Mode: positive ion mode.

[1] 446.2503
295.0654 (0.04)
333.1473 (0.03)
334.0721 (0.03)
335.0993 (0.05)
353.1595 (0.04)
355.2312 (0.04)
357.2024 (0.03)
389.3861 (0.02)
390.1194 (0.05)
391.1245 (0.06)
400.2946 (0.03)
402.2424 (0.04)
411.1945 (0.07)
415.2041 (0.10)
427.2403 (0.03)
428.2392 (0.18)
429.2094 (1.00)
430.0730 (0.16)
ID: Best ion formula, uncertain: C25H36NO6+. Much of the strong signal is not assigned to this ion. RT 11.8 min.

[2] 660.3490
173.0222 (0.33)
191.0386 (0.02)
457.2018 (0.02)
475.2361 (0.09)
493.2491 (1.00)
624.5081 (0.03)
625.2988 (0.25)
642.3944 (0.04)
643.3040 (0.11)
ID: The ion is C39H50NO8+. A better scan would help confirm this. RT 11.7 min.

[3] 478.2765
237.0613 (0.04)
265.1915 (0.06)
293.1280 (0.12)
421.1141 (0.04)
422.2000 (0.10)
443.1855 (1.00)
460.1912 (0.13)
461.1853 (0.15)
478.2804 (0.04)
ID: The ion is C26H40NO7+. A better scan would help confirm this. Much of the strong signal is not assigned to this ion. RT 11.6 min.

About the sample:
Organism or sample type: Homo sapiens
Mass spectrometer: LTQ Orbitrap Velos
Preparation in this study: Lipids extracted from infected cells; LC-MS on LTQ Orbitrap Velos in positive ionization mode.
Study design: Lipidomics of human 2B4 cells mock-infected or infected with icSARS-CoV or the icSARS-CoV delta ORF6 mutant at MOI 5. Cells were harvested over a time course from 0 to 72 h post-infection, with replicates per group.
Strain: 2B4
Material: cells
Method: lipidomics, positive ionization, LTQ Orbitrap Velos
Treatment: mock infection
Time: 0 h post-infection
Dose: MOI 5
Project: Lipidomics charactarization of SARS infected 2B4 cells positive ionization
